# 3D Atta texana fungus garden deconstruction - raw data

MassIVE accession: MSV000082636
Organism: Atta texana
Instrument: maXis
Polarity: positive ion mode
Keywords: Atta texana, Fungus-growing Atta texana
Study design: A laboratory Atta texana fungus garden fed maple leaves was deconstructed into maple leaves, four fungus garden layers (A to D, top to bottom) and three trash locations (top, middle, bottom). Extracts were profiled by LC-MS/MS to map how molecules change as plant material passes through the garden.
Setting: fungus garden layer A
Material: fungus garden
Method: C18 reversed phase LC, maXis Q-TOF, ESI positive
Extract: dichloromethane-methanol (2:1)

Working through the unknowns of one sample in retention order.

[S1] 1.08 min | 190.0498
116.050 Th / 140 C8H6N+, 134.060 Th / 33, 144.045 Th / 143 C9H6NO+, 162.055 Th / 1000 C9H8NO2+, 163.058 Th / 106, 190.050 Th / 22 precursor
Likely Kynurenic acid, O=C(O)c1cc(=O)c2ccccc2[nH]1 (C10H7NO3, [M+H]+). Class: Quinolines and derivatives. Estimated probability 0.80.
Chance of each structure for C10H7NO3 [M+H]+: Kynurenic acid, O=C(O)c1cc(=O)c2ccccc2[nH]1, p=80% | 8-hydroxy-2-quinolinecarboxylic acid, O=C(O)c1ccc2cccc(O)c2n1, p=5% | other, p=15%

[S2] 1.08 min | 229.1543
107.049 Th / 85 C7H7O+, 116.071 Th / 1000 C5H10NO2+, 117.075 Th / 183, 121.068 Th / 188, 139.075 Th / 98 C8H11O2+, 145.063 Th / 89, 147.081 Th / 87 C10H11O+, 149.056 Th / 126, 151.077 Th / 91, 163.078 Th / 116
C11H21N2O3+; most likely C11H20N2O3 as [M+H]+. No structure assigned. Estimated probability 0.76.

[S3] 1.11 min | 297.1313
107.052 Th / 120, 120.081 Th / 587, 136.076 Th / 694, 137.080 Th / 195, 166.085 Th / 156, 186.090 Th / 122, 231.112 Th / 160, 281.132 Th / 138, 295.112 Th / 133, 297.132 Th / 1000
By mass alone: 136.076 C8H10NO+, 120.081 C8H10N+.

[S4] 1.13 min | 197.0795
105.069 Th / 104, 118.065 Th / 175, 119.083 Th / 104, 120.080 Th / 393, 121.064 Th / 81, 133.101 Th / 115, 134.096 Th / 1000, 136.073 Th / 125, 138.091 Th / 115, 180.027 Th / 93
By mass alone: 134.096 C9H12N+, 120.080 C8H10N+, 118.065 C8H8N+.

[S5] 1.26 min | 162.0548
100.015 Th / 12, 114.094 Th / 12, 116.050 Th / 225 C8H6N+, 117.054 Th / 36, 118.033 Th / 11, 120.044 Th / 25 C7H6NO+, 134.058 Th / 57, 144.043 Th / 102, 145.045 Th / 21, 162.055 Th / 1000 precursor
C9H8NO2+; most likely C9H7NO2 as [M+H]+. No structure assigned. A better scan would help confirm this. Estimated probability 0.92.
Chance of each structure for C9H7NO2 [M+H]+: 2,8-Quinolinediol, O=c1ccc2cccc(O)c2[nH]1, p=26% | 3-hydroxy-1H-quinolin-2-one, O=c1[nH]c2ccccc2cc1O, p=7% | 2,4-Quinolinediol, Oc1cc(O)c2ccccc2n1, p=4% | other, p=63%

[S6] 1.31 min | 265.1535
103.056 Th / 179, 104.059 Th / 74, 109.100 Th / 74, 120.081 Th / 1000 C8H10N+, 121.084 Th / 77, 149.094 Th / 71, 165.052 Th / 67, 174.127 Th / 80 C12H16N+, 181.092 Th / 91, 218.116 Th / 109
C14H21N2O3+; most likely C14H20N2O3 as [M+H]+. No structure assigned. Class: Carboxylic acids and derivatives. Estimated probability 0.80.

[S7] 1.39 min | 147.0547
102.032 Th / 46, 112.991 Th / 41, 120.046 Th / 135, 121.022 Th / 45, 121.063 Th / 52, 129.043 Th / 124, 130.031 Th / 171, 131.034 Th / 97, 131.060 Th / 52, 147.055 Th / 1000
Composition C8H7N2O+; not identified further. A better scan would help confirm this.

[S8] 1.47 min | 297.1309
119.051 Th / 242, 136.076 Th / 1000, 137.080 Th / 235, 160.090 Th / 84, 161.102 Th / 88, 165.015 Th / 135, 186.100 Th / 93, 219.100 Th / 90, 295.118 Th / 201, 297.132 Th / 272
By mass alone: 136.076 C8H10NO+.

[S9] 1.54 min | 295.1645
107.087 Th / 74, 119.050 Th / 288, 120.076 Th / 79, 136.075 Th / 1000 C8H10NO+, 163.146 Th / 71, 175.023 Th / 76, 190.059 Th / 66, 195.099 Th / 65, 203.076 Th / 70, 279.086 Th / 65
C15H23N2O4+; most likely C15H22N2O4 as [M+H]+. No structure assigned. Class: Carboxylic acids and derivatives. Estimated probability 0.83.

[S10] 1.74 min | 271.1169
105.067 Th / 163, 111.082 Th / 121, 147.081 Th / 106 C10H11O+, 149.059 Th / 124, 151.039 Th / 1000 C8H7O3+, 151.076 Th / 188 C9H11O2+, 152.044 Th / 130, 192.142 Th / 213, 193.086 Th / 142 C11H13O3+, 269.147 Th / 123
Best ion formula, uncertain: C13H19O6+. Estimated probability 0.83.

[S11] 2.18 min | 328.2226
111.083 Th / 133, 116.071 Th / 845 C5H10NO2+, 117.074 Th / 171, 142.125 Th / 147, 159.085 Th / 130, 185.164 Th / 1000 C10H21N2O+, 186.168 Th / 119, 191.102 Th / 143 C7H15N2O4+, 213.159 Th / 187, 215.140 Th / 127
C16H30N3O4+; most likely C16H29N3O4 as [M+H]+. No structure assigned. Class: Carboxylic acids and derivatives. Estimated probability 0.88.
Chance of each structure for C16H29N3O4 [M+H]+: Ile-Val-Pro, CCC(C)C(N)C(=O)NC(C(=O)N1CCCC1C(=O)O)C(C)C, p=31% | Leu-Val-Pro, CC(C)CC(N)C(=O)NC(C(=O)N1CCCC1C(=O)O)C(C)C, p=15% | Val-Ile-Pro, CCC(C)C(NC(=O)C(N)C(C)C)C(=O)N1CCCC1C(=O)O, p=12% | Val-Leu-Pro, CC(C)CC(NC(=O)C(N)C(C)C)C(=O)N1CCCC1C(=O)O, p=6% | other, p=36%

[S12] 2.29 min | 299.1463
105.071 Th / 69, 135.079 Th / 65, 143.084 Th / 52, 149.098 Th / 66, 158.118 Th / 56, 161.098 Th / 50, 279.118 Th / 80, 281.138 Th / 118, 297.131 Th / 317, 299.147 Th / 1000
Best ion formula, uncertain: C13H24NaO6+. A better scan would help confirm this.

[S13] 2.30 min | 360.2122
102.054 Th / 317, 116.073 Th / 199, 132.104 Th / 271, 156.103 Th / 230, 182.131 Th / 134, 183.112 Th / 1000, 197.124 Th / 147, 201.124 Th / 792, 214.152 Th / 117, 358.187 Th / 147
Best ion formula, uncertain: C16H30N3O6+.

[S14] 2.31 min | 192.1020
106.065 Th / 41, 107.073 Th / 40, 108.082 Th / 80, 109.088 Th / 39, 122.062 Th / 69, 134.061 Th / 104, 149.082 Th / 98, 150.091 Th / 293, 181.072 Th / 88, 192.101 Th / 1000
Composition C11H14NO2+; not identified further. A better scan would help confirm this.

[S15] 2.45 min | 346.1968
99.007 Th / 131, 134.080 Th / 136, 141.102 Th / 344 C7H13N2O+, 142.086 Th / 286 C7H12NO2+, 156.100 Th / 195, 173.099 Th / 133, 185.163 Th / 163, 187.107 Th / 1000 C8H15N2O3+, 188.110 Th / 259, 201.124 Th / 507 C9H17N2O3+
Best ion formula, uncertain: C15H28N3O6+. Estimated probability 0.61.
Chance of each structure for C15H27N3O6 [M+H]+: Val-Asp-Ile, CCC(C)C(NC(=O)C(CC(=O)O)NC(=O)C(N)C(C)C)C(=O)O, p=6% | Leu-Asp-Val, CC(C)CC(N)C(=O)NC(CC(=O)O)C(=O)NC(C(=O)O)C(C)C, p=5% | other, p=89%

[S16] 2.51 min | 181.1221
103.056 Th / 124, 105.070 Th / 637 C8H9+, 106.071 Th / 90, 107.085 Th / 113 C8H11+, 108.087 Th / 60, 119.083 Th / 88, 121.102 Th / 1000 C9H13+, 122.109 Th / 63, 123.081 Th / 72 C8H11O+, 133.080 Th / 83
Composition C11H17O2+; not identified further. A better scan would help confirm this. Estimated probability 0.96.

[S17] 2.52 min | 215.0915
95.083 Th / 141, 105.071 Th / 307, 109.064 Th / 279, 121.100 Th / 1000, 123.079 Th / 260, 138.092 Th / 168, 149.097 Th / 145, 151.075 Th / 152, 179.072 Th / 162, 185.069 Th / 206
Best ion formula, uncertain: C10H15O5+. A better scan would help confirm this.

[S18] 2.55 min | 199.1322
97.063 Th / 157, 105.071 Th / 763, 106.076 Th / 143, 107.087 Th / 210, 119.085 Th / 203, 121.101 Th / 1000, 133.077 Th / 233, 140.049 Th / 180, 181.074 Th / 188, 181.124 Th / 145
Composition C11H19O3+; not identified further.

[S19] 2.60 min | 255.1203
105.069 Th / 145 C8H9+, 133.066 Th / 260 C9H9O+, 137.060 Th / 1000 C8H9O2+, 147.081 Th / 147 C10H11O+, 149.093 Th / 181 C8H14NaO+, 161.058 Th / 168, 163.075 Th / 152 C10H11O2+, 175.075 Th / 168, 179.067 Th / 168 C8H12NaO3+, 255.119 Th / 448 precursor
Best ion formula, uncertain: C11H20NaO5+. Estimated probability 0.59.
Chance of each structure for C11H20O5 [M+Na]+: neopentyl glycol adipate, CC(C)(CO)COC(=O)CCCCC(=O)O, p=19% | other, p=81%

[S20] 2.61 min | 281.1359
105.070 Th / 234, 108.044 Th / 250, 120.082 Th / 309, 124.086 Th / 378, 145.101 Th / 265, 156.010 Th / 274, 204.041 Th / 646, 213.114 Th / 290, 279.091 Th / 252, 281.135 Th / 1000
By mass alone: 145.101 C11H13+, 105.070 C8H9+.

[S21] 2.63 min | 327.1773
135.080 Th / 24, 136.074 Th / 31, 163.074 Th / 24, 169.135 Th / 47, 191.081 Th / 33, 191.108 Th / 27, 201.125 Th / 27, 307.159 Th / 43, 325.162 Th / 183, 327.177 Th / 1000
Best ion formula, uncertain: C16H24N4NaO2+. A better scan would help confirm this.

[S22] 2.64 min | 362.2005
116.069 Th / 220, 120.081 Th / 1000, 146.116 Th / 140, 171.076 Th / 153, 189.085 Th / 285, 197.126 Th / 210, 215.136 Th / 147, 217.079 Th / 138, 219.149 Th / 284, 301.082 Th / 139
By mass alone: 120.081 C8H10N+.

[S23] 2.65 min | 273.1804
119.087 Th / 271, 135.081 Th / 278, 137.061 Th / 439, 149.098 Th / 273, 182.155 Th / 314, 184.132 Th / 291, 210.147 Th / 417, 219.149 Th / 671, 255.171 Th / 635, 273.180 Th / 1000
Best ion formula, uncertain: C13H25N2O4+. A better scan would help confirm this.

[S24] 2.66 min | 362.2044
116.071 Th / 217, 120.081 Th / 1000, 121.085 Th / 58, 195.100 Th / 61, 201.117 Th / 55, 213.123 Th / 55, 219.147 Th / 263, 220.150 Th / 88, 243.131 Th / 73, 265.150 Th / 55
By mass alone: 120.081 C8H10N+, 116.071 C5H10NO2+.

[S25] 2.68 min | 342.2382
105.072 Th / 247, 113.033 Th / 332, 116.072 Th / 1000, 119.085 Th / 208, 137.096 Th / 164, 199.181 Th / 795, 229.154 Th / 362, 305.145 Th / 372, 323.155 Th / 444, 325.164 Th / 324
Best ion formula, uncertain: C17H32N3O4+.

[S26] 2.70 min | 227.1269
105.070 Th / 415 C8H9+, 107.086 Th / 421 C8H11+, 117.071 Th / 252, 121.101 Th / 283 C9H13+, 131.085 Th / 826 C10H11+, 145.101 Th / 221 C11H13+, 147.079 Th / 304, 149.096 Th / 1000 C10H13O+, 167.106 Th / 218 C10H15O2+, 169.085 Th / 210 C9H13O3+
Tentatively 12-hydroxyjasmonic acid, O=C(O)CC1CCC(=O)C1CC=CCCO (C12H18O4, [M+H]+). Class: Fatty Acyls. A better scan would help confirm this. Estimated probability 0.50.
Chance of each structure for C12H18O4 [M+H]+: 12-hydroxyjasmonic acid, O=C(O)CC1CCC(=O)C1CC=CCCO, p=50% | 4'-hydroxyjasmonic acid, CC(O)C=CCC1C(=O)CCC1CC(=O)O, p=7% | 8-hydroxyjasmonic acid, CCC=CC(O)C1C(=O)CCC1CC(=O)O, p=3% | other, p=40%

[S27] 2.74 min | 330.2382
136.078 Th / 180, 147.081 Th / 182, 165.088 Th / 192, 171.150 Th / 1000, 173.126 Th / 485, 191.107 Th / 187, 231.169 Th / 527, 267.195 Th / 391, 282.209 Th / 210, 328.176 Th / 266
Best ion formula, uncertain: C16H32N3O4+.

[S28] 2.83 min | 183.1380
97.065 Th / 277 C6H9O+, 105.069 Th / 483, 107.086 Th / 456 C8H11+, 115.054 Th / 450, 119.085 Th / 892 C9H11+, 121.101 Th / 1000 C9H13+, 123.118 Th / 819 C9H15+, 137.097 Th / 281 C9H13O+, 147.118 Th / 710 C11H15+, 167.061 Th / 222
C11H19O2+; most likely C11H18O2 as [M+H]+. No structure assigned. Class: Lactones. Estimated probability 0.86.
Chance of each structure for C11H18O2 [M+H]+: 6-(3-hexenyl)tetrahydro-2H-pyran-2-one, CCC=CCCC1CCCC(=O)O1, p=25% | 4,7-dimethyl-3,4,4a,5,6,7,8,8a-octahydrochromen-2-one, CC1CCC2C(C)CC(=O)OC2C1, p=17% | CC1CCC2OC(=O)CC2C(C)C1, p=6% | other, p=52%

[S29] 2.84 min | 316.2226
105.069 Th / 104 C8H9+, 109.064 Th / 152 C7H9O+, 119.085 Th / 261, 135.080 Th / 100 C9H11O+, 145.103 Th / 134, 153.090 Th / 162 C7H11N3O+•, 157.133 Th / 1000 C8H17N2O+, 179.104 Th / 112, 185.129 Th / 134 C9H17N2O2+, 195.108 Th / 132
C15H30N3O4+; most likely C15H29N3O4 as [M+H]+. No structure assigned. A better scan would help confirm this. Estimated probability 0.77.
Chance of each structure for C15H29N3O4 [M+H]+: Leu-Ala-Leu, CC(C)CC(N)C(=O)NC(C)C(=O)NC(CC(C)C)C(=O)O, p=15% | Ala-Leu-Leu, CC(C)CC(NC(=O)C(CC(C)C)NC(=O)C(C)N)C(=O)O, p=9% | Ala-Ile-Ile, CCC(C)C(NC(=O)C(NC(=O)C(C)N)C(C)CC)C(=O)O, p=8% | Ala-Leu-Ile, CCC(C)C(NC(=O)C(CC(C)C)NC(=O)C(C)N)C(=O)O, p=7% | Ala-Ile-Leu, CCC(C)C(NC(=O)C(C)N)C(=O)NC(CC(C)C)C(=O)O, p=4% | other, p=57%

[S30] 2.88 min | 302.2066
101.062 Th / 184, 107.086 Th / 246 C8H11+, 129.102 Th / 231 C6H13N2O+, 142.119 Th / 187, 143.118 Th / 1000 C7H15N2O+, 145.104 Th / 193, 187.113 Th / 306, 189.127 Th / 287 C13H17O+, 191.106 Th / 261 C12H15O2+, 256.189 Th / 188
Best ion formula, uncertain: C14H28N3O4+. A better scan would help confirm this. Estimated probability 0.75.
Chance of each structure for C14H27N3O4 [M+H]+: Gly-Ile-Ile, CCC(C)C(NC(=O)C(NC(=O)CN)C(C)CC)C(=O)O, p=11% | Gly-Leu-Ile, CCC(C)C(NC(=O)C(CC(C)C)NC(=O)CN)C(=O)O, p=7% | Gly-Ile-Leu, CCC(C)C(NC(=O)CN)C(=O)NC(CC(C)C)C(=O)O, p=6% | other, p=76%

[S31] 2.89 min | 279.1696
103.055 Th / 94, 120.081 Th / 1000 C8H10N+, 121.085 Th / 106, 137.095 Th / 26, 147.118 Th / 20, 200.032 Th / 38, 204.009 Th / 24, 219.031 Th / 29, 263.020 Th / 170
[M+H]+ of C15H22N2O3; a weak lead is H-Phe-Leu-OH, CC(C)CC(NC(=O)C(N)Cc1ccccc1)C(=O)O or something close to it. Class: Carboxylic acids and derivatives. A better scan would help confirm this. Estimated probability 0.54.

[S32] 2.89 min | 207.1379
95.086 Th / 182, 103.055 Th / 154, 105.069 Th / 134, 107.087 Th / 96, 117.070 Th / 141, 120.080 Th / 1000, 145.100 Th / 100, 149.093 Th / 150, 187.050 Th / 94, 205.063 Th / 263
By mass alone: 117.070 C9H9+, 103.055 C8H7+.

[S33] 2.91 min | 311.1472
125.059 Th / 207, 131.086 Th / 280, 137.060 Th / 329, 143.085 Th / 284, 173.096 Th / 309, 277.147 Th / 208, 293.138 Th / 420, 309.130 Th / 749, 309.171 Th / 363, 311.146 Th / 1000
Neutral losses: H2O to 293.138. By mass alone: 143.085 C11H11+, 131.086 C10H11+.

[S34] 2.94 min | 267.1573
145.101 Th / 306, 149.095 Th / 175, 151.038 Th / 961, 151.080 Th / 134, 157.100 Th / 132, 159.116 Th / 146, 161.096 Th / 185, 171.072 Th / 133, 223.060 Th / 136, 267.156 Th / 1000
By mass alone: 159.116 C12H15+, 145.101 C11H13+.
